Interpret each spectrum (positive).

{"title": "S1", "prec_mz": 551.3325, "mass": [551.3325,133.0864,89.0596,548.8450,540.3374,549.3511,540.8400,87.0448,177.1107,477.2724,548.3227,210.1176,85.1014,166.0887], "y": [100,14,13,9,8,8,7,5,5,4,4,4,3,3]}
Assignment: By mass alone: 89.0596 C4H9O2+, 85.1014 C6H13+. Often a marker: 89.0596 (polyethylene glycol unit); isomers are possible. No formula scored well. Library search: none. RT = 6.2 min

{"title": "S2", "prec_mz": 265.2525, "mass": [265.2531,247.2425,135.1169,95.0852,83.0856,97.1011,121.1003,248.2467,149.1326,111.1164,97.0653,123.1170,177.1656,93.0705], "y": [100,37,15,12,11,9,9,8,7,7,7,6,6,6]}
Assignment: Ion formula C18H33O+; adduct and structure open. Class: Fatty Acyls. Confidence 1.00. RT = 6.4 min.
Assigned peaks: 83.0856: C6H11+; 93.0705: C7H9+; 95.0852: C7H11+; 97.0653: C6H9O+; 97.1011: C7H13+; 111.1164: C8H15+; 121.1003: C9H13+; 123.1170: C9H15+; 135.1169: C10H15+; 149.1326: C11H17+; 247.2425: C18H31+; 265.2531: precursor

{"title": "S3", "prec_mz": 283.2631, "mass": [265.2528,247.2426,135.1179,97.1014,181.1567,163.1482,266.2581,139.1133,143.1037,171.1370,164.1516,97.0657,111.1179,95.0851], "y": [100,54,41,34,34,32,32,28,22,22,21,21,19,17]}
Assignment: Ion formula C18H35O2+; adduct and structure open. RT = 6.3 min

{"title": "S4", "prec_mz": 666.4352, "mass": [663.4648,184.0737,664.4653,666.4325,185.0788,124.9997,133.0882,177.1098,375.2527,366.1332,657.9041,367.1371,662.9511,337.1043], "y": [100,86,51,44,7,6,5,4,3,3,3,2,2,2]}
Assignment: Tentative composition C33H65NO10P+. This scan alone may not settle the call. Much of the strong signal is not assigned to this ion. RT = 6.3 min

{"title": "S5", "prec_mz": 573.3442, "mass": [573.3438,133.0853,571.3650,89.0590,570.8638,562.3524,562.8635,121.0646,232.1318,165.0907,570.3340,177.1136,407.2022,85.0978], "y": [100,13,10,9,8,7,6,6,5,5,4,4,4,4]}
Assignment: By mass alone: 133.0853 C6H13O3+, 121.0646 C8H9O+, 89.0590 C4H9O2+. Often a marker: 133.0853 (polyethylene glycol unit), 89.0590 (polyethylene glycol unit); isomers are possible. No formula scored well. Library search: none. RT = 6.2 min

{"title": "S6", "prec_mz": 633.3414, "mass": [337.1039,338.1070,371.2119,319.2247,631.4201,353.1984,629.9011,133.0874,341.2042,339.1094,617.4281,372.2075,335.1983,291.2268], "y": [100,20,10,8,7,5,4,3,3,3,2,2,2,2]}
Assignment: Tentative composition C36H50NaO8+. Confidence 0.67. RT = 6.3 min.
Assigned peaks: 319.2247: C18H32NaO3+; 337.1039: C18H18NaO5+

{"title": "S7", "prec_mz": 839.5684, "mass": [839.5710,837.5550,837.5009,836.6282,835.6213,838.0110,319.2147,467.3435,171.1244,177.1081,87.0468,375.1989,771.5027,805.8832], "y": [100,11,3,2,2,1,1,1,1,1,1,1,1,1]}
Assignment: Tentative composition C41H84NaO15+. Another ion of the same compound would help confirm this. RT = 6.3 min

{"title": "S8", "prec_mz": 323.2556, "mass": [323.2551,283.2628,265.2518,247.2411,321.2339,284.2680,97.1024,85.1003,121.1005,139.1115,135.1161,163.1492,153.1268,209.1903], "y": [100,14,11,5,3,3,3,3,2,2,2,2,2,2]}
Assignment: Tentative composition C18H36NaO3+. Confidence 0.85. RT = 6.4 min.
Assigned peaks: 85.1003: C6H13+; 121.1005: C9H13+; 135.1161: C10H15+; 139.1115: C9H15O+; 153.1268: C10H17O+; 209.1903: C14H25O+; 247.2411: C18H31+; 265.2518: C18H33O+; 283.2628: C18H35O2+; 323.2551: precursor

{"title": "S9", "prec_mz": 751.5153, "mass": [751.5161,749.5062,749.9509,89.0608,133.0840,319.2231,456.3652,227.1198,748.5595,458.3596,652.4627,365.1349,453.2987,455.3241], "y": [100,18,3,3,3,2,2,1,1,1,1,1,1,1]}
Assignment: Tentative composition C37H76NaO13+. Another ion of the same compound would help confirm this. RT = 6.3 min

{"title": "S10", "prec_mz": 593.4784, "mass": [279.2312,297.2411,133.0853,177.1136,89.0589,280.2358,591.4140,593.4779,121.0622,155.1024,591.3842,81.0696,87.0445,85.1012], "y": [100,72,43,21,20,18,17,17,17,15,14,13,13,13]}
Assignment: Tentative composition C36H65O6+. This scan alone may not settle the call. Confidence 0.85. RT = 6.3 min.
Assigned peaks: 81.0696: C6H9+; 85.1012: C6H13+; 87.0445: C4H7O2+; 279.2312: C18H31O2+; 297.2411: C18H33O3+; 593.4779: precursor

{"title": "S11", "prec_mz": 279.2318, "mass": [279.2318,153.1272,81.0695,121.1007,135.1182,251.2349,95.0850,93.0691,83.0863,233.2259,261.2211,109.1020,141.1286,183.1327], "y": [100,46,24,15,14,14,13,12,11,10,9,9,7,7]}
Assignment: Ion formula C18H31O2+; adduct and structure open. This scan alone may not settle the call. Confidence 0.98. RT = 6.3 min.
Assigned peaks: 81.0695: C6H9+; 83.0863: C6H11+; 93.0691: C7H9+; 95.0850: C7H11+; 121.1007: C9H13+; 153.1272: C10H17O+; 233.2259: C17H29+; 261.2211: C18H29O+; 279.2318: precursor

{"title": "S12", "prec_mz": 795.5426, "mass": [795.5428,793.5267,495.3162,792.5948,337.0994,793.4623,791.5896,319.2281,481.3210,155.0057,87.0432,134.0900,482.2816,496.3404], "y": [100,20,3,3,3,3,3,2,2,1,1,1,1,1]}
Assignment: Tentative composition C39H80NaO14+. Another ion of the same compound would help confirm this. RT = 6.3 min

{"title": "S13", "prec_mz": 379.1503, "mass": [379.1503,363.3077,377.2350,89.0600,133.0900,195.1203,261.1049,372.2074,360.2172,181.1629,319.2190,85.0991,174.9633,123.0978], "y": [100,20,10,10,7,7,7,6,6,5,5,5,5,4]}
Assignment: By mass alone: 89.0600 C4H9O2+. Often a marker: 89.0600 (polyethylene glycol unit); isomers are possible. No formula scored well. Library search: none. RT = 6.3 min

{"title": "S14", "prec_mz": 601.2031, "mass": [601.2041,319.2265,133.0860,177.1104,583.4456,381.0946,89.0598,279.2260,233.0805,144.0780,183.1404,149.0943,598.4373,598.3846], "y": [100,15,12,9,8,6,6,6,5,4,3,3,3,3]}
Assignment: Tentative composition C32H34NaO10+. This scan alone may not settle the call. RT = 6.3 min

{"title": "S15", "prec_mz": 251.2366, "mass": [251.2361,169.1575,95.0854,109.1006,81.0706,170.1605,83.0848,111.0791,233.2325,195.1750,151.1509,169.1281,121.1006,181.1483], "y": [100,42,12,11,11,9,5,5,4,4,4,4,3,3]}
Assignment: Likely formula C17H30O ([M+H]+, ion C17H31O+). Confidence 0.70. RT = 6.3 min.
Assigned peaks: 81.0706: C6H9+; 83.0848: C6H11+; 95.0854: C7H11+; 109.1006: C8H13+; 121.1006: C9H13+; 169.1575: C11H21O+; 251.2361: precursor

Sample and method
Source: Homo sapiens
Instrument: maXis
Preparation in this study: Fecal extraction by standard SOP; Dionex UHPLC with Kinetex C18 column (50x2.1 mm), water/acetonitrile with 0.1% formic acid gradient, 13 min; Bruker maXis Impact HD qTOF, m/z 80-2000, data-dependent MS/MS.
Material: feces
Dataset: Danone fermentation study
Accession: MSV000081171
